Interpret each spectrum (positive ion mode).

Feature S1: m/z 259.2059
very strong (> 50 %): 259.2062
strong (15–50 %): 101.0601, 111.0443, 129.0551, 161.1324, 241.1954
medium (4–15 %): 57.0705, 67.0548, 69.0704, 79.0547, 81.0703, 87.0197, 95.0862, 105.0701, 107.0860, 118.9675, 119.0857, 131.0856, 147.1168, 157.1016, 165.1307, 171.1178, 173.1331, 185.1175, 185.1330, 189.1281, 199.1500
C18H27O+; most likely C18H26O as [M+H]+. No structure assigned. Estimated probability 0.72. RT 11.2 min.
Peaks:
- m/z 57.0705 C4H9+
- m/z 67.0548 C5H7+
- m/z 69.0704 C5H9+
- m/z 79.0547 C6H7+
- m/z 81.0703 C6H9+
- m/z 95.0862 C7H11+
- m/z 105.0701 C8H9+
- m/z 107.0860 C8H11+
- m/z 119.0857 C9H11+
- m/z 131.0856 C10H11+
- m/z 147.1168 C11H15+
- m/z 157.1016 C12H13+
- m/z 161.1324 C12H17+ (loss of C6H10O)
- m/z 171.1178 C13H15+ (loss of C5H12O)
- m/z 173.1331 C13H17+ (loss of C5H10O)
- m/z 185.1330 C14H17+ (loss of C4H10O)
- m/z 189.1281 C13H17O+ (loss of C5H10)
- m/z 241.1954 C18H25+ (loss of H2O)
- m/z 259.2062 precursor

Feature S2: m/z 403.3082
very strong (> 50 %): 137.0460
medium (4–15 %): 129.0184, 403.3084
By mass alone: 137.0460 C5H5N4O+, 129.0184 C5H5O4+. No confident formula. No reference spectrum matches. RT 11.5 min.

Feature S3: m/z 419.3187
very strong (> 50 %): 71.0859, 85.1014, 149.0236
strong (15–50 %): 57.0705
By mass alone: 85.1014 C6H13+, 71.0859 C5H11+, 57.0705 C4H9+. Candidate ion formulas, none certain: C23H47O4S+ (score 0.26, explains 94%). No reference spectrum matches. RT 11.9 min.

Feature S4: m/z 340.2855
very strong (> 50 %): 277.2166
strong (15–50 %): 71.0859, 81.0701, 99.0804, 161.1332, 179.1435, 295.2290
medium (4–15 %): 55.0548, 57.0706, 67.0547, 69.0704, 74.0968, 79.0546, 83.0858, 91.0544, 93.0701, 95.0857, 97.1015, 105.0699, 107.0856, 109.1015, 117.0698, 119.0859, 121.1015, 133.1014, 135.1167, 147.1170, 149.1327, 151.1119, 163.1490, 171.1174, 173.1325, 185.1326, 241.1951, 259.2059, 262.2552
C20H38NO3+; most likely C20H34O3 as [M+NH4]+. No structure assigned. Estimated probability 0.89. RT 11.2 min.
Peaks:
- m/z 55.0548 C4H7+
- m/z 57.0706 C4H9+
- m/z 67.0547 C5H7+
- m/z 69.0704 C5H9+
- m/z 71.0859 C5H11+
- m/z 79.0546 C6H7+
- m/z 81.0701 C6H9+
- m/z 83.0858 C6H11+
- m/z 91.0544 C7H7+
- m/z 93.0701 C7H9+
- m/z 95.0857 C7H11+
- m/z 97.1015 C7H13+
- m/z 99.0804 C6H11O+
- m/z 105.0699 C8H9+
- m/z 107.0856 C8H11+
- m/z 109.1015 C8H13+
- m/z 117.0698 C9H9+
- m/z 119.0859 C9H11+
- m/z 121.1015 C9H13+
- m/z 133.1014 C10H13+
- m/z 135.1167 C10H15+
- m/z 147.1170 C11H15+
- m/z 149.1327 C11H17+
- m/z 151.1119 C10H15O+
- m/z 161.1332 C12H17+
- m/z 163.1490 C12H19+
- m/z 171.1174 C13H15+
- m/z 173.1325 C13H17+
- m/z 179.1435 C12H19O+
- m/z 185.1326 C14H17+
- m/z 241.1951 C18H25+ (loss of C2H13NO3)
- m/z 259.2059 C18H27O+ (loss of C2H11NO2)
- m/z 277.2166 C18H29O2+ (loss of C2H9NO)

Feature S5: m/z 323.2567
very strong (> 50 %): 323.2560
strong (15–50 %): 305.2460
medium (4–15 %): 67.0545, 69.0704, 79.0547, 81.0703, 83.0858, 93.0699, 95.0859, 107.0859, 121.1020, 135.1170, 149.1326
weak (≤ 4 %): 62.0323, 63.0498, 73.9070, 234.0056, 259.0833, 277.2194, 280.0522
Ion formula probably C18H36NaO3+. This ion alone may not settle the call. Estimated probability 0.56. RT 11.3 min.
Peaks:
- m/z 67.0545 C5H7+
- m/z 69.0704 C5H9+
- m/z 79.0547 C6H7+
- m/z 81.0703 C6H9+
- m/z 83.0858 C6H11+
- m/z 93.0699 C7H9+
- m/z 95.0859 C7H11+
- m/z 107.0859 C8H11+
- m/z 121.1020 C9H13+
- m/z 135.1170 C10H15+
- m/z 149.1326 C11H17+
- m/z 305.2460 C18H34NaO2+ (loss of H2O)
- m/z 323.2560 precursor

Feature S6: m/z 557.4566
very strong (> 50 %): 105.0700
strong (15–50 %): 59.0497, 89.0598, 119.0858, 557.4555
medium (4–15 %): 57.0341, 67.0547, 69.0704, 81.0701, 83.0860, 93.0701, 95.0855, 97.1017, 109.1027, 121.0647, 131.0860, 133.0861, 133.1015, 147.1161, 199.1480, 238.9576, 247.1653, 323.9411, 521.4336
Ion formula probably C36H61O4+. Estimated probability 0.86. RT 11.1 min.
Peaks:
- m/z 57.0341 C3H5O+
- m/z 59.0497 C3H7O+
- m/z 67.0547 C5H7+
- m/z 69.0704 C5H9+
- m/z 81.0701 C6H9+
- m/z 83.0860 C6H11+
- m/z 93.0701 C7H9+
- m/z 95.0855 C7H11+
- m/z 97.1017 C7H13+
- m/z 105.0700 C8H9+
- m/z 119.0858 C9H11+
- m/z 121.0647 C8H9O+
- m/z 131.0860 C10H11+
- m/z 133.1015 C10H13+
- m/z 147.1161 C11H15+
- m/z 199.1480 C15H19+
- m/z 557.4555 precursor

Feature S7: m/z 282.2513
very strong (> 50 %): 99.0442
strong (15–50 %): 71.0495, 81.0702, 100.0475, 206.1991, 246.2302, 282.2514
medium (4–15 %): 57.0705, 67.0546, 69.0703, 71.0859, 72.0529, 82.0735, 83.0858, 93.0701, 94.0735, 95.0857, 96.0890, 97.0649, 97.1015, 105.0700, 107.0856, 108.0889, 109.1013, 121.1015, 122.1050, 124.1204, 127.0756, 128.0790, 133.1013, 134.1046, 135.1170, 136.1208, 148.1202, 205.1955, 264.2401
Composition C18H33O2+; not identified further. What was isolated is the M+1 isotope of that ion. Estimated probability 0.95. RT 11.3 min.

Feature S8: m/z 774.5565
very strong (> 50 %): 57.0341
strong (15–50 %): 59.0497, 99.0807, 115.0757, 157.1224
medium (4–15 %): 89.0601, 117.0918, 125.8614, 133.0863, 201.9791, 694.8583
Ion formula probably C38H80NO14+. Estimated probability 0.68. RT 10.8 min.
Peaks:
- m/z 57.0341 C3H5O+
- m/z 59.0497 C3H7O+
- m/z 89.0601 C4H9O2+
- m/z 99.0807 C6H11O+
- m/z 115.0757 C6H11O2+
- m/z 117.0918 C6H13O2+
- m/z 133.0863 C6H13O3+
- m/z 157.1224 C9H17O2+
Possible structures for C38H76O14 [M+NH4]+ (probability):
- 10% C=CCOC(C)COC(C)COC(C)COC(C)COC(C)COC(C)COC(C)COC(C)COC(C)COCCOCCOCCOCCO (in silico)
- 4% C=CCOCC(C)OCC(C)OCC(C)OCC(C)OCC(C)OCC(C)OCC(C)OCC(C)OCC(C)OCCOCCOCCOCCO (in silico)
- 86% none of these

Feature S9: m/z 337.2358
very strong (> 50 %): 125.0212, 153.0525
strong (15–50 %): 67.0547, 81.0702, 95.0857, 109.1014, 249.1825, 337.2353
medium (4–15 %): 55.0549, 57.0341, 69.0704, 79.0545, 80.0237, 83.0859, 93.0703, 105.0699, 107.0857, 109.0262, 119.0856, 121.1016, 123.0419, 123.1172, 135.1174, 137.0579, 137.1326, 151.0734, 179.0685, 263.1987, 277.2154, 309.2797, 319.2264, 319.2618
Ion formula probably C18H34NaO4+. This ion alone may not settle the call. Estimated probability 0.57. RT 11.4 min.
Peaks:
- m/z 55.0549 C4H7+
- m/z 57.0341 C3H5O+
- m/z 67.0547 C5H7+
- m/z 69.0704 C5H9+
- m/z 79.0545 C6H7+
- m/z 81.0702 C6H9+
- m/z 83.0859 C6H11+
- m/z 93.0703 C7H9+
- m/z 95.0857 C7H11+
- m/z 105.0699 C8H9+
- m/z 107.0857 C8H11+
- m/z 109.0262 C4H6NaO2+
- m/z 109.1014 C8H13+
- m/z 119.0856 C9H11+
- m/z 121.1016 C9H13+
- m/z 123.0419 C5H8NaO2+
- m/z 123.1172 C9H15+
- m/z 125.0212 C4H6NaO3+
- m/z 135.1174 C10H15+
- m/z 137.0579 C6H10NaO2+
- m/z 137.1326 C10H17+
- m/z 151.0734 C7H12NaO2+
- m/z 153.0525 C6H10NaO3+
- m/z 179.0685 C8H12NaO3+
- m/z 249.1825 C14H26NaO2+ (loss of C4H8O2)
- m/z 263.1987 C15H28NaO2+ (loss of C3H6O2)
- m/z 337.2353 precursor

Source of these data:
Acquired on: Q Exactive
Sample: material: Burger; extract: methanol-water 1:1; method: reverse phase C18, positive ESI, Q Exactive
Dataset: Burger ingredients common human diet
MassIVE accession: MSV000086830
